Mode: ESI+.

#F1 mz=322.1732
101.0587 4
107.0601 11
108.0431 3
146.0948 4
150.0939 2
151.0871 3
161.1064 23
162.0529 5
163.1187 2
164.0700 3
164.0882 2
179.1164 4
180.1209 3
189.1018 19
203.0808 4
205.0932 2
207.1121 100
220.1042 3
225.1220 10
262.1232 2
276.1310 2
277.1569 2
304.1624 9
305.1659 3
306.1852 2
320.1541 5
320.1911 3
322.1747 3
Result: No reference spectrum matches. Formula candidates: C16H24N3O4+ 0.21. Fragments with one fitting formula: 161.1064 C10H13N2+, 107.0601 C6H7N2+. RT = 113 s

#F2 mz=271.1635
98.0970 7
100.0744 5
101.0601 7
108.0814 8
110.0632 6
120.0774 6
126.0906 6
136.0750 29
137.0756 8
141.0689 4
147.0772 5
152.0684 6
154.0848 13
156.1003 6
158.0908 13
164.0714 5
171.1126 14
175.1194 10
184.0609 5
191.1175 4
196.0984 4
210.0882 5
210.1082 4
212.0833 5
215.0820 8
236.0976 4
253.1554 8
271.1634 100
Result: Best ion formula, uncertain: C13H23N2O4+. A better scan would help confirm this. RT = 135 s

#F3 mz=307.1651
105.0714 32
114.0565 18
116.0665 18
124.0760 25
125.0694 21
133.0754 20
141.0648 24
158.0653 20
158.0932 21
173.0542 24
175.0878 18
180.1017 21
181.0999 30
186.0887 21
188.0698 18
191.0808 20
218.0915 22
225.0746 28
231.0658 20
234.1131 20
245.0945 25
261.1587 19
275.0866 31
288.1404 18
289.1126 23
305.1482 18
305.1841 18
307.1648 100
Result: Best ion formula, uncertain: C16H23N2O4+. This ion alone may not settle the call. RT = 149 s

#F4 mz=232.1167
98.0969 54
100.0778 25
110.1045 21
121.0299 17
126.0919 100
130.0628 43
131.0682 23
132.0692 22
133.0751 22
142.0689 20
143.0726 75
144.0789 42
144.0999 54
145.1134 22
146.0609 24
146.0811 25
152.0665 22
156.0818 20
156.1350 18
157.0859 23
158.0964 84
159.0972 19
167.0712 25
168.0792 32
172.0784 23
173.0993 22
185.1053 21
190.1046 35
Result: Best ion formula, uncertain: C10H18NO5+. RT = 123 s

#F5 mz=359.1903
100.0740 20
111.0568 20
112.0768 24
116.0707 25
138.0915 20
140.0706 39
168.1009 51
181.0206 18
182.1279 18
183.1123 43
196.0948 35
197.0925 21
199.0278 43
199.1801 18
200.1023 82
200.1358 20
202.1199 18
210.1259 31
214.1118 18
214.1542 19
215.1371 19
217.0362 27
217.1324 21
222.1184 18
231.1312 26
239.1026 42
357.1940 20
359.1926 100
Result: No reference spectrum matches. Formula: undetermined. Fragments with one fitting formula: 140.0706 C7H10NO2+, 138.0915 C8H12NO+, 116.0707 C5H10NO2+. RT = 117 s

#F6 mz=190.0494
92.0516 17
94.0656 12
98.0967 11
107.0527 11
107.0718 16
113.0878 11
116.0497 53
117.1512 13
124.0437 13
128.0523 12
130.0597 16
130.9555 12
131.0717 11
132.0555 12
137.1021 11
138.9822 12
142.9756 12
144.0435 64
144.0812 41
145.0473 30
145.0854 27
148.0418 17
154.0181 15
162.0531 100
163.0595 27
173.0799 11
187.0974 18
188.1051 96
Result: Ion C10H8NO3+, likely [M+H]+ of C10H7NO3; structure open. Some main peaks are unassigned, so the spectrum may be mixed. RT = 107 s

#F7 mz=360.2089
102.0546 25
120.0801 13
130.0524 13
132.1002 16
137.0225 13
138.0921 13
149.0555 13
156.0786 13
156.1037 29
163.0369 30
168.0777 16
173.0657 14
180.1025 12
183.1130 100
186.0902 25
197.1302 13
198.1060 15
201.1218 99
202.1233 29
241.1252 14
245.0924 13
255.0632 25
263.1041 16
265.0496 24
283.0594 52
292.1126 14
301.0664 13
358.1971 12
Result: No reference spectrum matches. Formula: undetermined. Fragments with one fitting formula: 138.0921 C8H12NO+, 120.0801 C8H10N+, 102.0546 C4H8NO2+. RT = 147 s

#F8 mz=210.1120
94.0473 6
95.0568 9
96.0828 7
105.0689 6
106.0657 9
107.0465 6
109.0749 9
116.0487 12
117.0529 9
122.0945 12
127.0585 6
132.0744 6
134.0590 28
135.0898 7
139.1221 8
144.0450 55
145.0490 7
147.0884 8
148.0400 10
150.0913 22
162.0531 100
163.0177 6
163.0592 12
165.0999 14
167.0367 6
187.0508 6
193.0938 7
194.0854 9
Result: Composition C11H16NO3+; not identified further. RT = 134 s

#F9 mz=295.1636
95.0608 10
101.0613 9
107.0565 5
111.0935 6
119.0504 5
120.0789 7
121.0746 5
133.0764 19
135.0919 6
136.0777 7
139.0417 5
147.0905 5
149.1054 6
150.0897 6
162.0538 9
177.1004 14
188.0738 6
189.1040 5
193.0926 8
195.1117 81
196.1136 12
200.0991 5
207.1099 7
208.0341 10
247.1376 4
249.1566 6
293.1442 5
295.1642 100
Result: Ion C15H23N2O4+, likely [M+H]+ of C15H22N2O4; structure open. (p = 0.81). RT = 110 s.
Peak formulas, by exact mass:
95.0608 C5H7N2+
133.0764 C8H9N2+
135.0919 C8H11N2+
147.0905 C9H11N2+
162.0538 C9H8NO2+
195.1117 C10H15N2O2+
295.1642 precursor

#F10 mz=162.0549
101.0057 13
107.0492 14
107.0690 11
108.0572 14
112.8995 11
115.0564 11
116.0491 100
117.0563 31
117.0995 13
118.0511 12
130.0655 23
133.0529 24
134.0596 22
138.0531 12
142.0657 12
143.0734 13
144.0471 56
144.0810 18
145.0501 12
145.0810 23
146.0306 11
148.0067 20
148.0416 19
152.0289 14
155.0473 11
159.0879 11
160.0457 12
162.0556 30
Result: Composition C9H8NO2+; not identified further. Possibly formed in the source. RT = 103 s

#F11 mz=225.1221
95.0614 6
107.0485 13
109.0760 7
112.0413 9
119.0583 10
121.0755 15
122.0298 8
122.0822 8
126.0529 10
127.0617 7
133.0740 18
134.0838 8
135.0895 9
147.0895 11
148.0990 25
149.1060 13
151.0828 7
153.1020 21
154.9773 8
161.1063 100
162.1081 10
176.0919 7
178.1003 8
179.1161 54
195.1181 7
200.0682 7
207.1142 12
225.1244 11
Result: Ion C11H17N2O3+, likely [M+H]+ of C11H16N2O3; structure open. (p = 0.79). RT = 146 s.
Peak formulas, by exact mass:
107.0485 C7H7O+
109.0760 C6H9N2+
121.0755 C7H9N2+
148.0990 C9H12N2+•
153.1020 C8H13N2O+ loss of C3H4O2
161.1063 C10H13N2+ loss of CH2O2 + H2O
225.1244 precursor

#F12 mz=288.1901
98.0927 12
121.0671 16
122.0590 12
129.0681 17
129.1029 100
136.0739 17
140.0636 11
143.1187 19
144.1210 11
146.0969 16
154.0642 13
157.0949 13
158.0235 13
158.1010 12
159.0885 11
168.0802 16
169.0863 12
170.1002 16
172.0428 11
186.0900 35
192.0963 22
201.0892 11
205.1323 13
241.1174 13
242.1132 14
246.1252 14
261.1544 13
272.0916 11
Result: Best ion formula, uncertain: C13H26N3O4+. A better scan would help confirm this. RT = 150 s

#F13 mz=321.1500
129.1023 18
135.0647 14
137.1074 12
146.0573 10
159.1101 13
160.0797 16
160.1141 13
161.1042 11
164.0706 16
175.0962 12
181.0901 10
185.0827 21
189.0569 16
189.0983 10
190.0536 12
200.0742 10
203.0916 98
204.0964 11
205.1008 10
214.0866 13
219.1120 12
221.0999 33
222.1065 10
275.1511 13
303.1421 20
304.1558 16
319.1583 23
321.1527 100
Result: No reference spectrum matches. Formula: undetermined. Fragments with one fitting formula: 137.1074 C8H13N2+. RT = 146 s

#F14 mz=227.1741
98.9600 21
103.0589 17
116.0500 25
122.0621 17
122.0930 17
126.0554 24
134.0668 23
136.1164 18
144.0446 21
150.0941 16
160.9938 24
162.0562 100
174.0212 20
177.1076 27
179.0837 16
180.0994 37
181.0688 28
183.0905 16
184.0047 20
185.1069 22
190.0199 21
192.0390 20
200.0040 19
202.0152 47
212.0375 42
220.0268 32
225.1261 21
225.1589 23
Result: Best ion formula, uncertain: C12H23N2O2+. A better scan would help confirm this. Some main peaks are unassigned, so the spectrum may be mixed. RT = 110 s

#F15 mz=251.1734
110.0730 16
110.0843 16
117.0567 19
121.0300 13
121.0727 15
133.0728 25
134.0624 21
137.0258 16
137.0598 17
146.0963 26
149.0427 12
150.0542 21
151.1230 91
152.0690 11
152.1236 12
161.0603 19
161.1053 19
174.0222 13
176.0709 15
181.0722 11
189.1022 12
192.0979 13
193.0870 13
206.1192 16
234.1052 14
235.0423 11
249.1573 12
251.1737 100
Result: Best ion formula, uncertain: C14H23N2O2+. A better scan would help confirm this. RT = 120 s

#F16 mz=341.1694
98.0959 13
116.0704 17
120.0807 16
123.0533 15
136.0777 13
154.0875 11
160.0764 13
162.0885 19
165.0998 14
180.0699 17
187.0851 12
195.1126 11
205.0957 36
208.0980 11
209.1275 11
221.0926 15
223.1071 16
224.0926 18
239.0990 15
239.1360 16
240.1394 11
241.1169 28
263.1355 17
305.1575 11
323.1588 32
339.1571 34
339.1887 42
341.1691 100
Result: Ion C16H25N2O6+, likely [M+H]+ of C16H24N2O6; structure open. A better scan would help confirm this. (p = 0.78). RT = 144 s.
Peak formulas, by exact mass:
98.0959 C6H12N+
116.0704 C5H10NO2+
120.0807 C8H10N+
160.0764 C10H10NO+
195.1126 C10H15N2O2+
209.1275 C11H17N2O2+
221.0926 C11H13N2O3+
223.1071 C11H15N2O3+
224.0926 C11H14NO4+
241.1169 C11H17N2O4+
323.1588 C16H23N2O5+ loss of H2O
341.1691 precursor

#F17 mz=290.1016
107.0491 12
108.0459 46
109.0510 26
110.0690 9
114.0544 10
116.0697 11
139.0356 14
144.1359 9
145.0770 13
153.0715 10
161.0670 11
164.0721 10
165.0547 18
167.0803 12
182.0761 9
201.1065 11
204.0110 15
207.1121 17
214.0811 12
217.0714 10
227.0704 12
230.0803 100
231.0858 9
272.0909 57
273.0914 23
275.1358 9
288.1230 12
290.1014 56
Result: Composition C15H16NO5+; not identified further. RT = 104 s

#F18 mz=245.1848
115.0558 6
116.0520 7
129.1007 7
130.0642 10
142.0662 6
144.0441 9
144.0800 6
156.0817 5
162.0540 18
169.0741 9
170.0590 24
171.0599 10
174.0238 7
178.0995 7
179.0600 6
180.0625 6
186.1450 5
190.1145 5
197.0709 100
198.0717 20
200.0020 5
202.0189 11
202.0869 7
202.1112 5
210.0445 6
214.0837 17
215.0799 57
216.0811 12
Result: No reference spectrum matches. Formula: undetermined. RT = 107 s

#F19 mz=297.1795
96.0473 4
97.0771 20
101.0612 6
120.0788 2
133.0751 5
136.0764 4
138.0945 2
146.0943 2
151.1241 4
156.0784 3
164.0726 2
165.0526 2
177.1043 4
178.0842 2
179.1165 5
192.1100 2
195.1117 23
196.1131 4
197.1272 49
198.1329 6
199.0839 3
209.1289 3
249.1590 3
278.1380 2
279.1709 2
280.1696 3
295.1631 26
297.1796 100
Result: Best ion formula, uncertain: C15H25N2O4+. A better scan would help confirm this. (p = 0.74). RT = 138 s.
Peak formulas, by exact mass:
133.0751 C8H9N2+
136.0764 C8H10NO+
195.1117 C10H15N2O2+
197.1272 C10H17N2O2+
209.1289 C11H17N2O2+ loss of C4H8O2
249.1590 C14H21N2O2+ loss of CH4O2
279.1709 C15H23N2O3+ loss of H2O
297.1796 precursor

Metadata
Sample origin: Homo sapiens
Instrument: maXis
Run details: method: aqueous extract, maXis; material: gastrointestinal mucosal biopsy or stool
Data set: Human dataset
